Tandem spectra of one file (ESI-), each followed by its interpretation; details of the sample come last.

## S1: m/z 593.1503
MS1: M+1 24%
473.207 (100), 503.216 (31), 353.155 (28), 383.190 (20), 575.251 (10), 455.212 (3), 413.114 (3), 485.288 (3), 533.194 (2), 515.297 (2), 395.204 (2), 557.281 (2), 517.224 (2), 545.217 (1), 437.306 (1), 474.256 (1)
Tentative composition C27H29O15-. This scan alone may not settle the call. Much of the strong signal is not assigned to this ion. Eluted at 2206 s. Collision energy 35.

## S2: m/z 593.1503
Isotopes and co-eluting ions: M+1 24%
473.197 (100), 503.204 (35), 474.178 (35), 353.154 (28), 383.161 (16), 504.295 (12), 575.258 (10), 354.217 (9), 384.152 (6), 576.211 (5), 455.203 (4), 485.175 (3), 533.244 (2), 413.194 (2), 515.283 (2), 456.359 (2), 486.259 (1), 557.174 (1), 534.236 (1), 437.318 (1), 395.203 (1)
Tentative composition C27H29O15-. This scan alone may not settle the call. Much of the strong signal is not assigned to this ion. Eluted at 2206 s. Collision energy 35.

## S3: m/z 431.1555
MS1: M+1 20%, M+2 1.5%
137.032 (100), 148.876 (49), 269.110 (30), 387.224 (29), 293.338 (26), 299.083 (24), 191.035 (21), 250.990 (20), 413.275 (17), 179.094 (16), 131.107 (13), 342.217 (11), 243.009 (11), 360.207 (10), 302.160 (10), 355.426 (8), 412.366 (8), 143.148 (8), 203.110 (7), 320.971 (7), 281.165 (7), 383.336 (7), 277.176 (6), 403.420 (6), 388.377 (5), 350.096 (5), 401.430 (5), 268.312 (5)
Tentative composition C19H27O11-. This scan alone may not settle the call. Much of the strong signal is not assigned to this ion. Eluted at 2207 s. Collision energy 35.

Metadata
Listed for the study as a whole: Petroselinum crispum, blank sample
Acquired on: LTQ-FT (Thermo Fisher Scientific)
This injection: cultivar: Paramount; tissue: shoot; treatment: cultivation shelf grown; organism: Petroselinum crispum
Project: LC-MS analysis of parsley
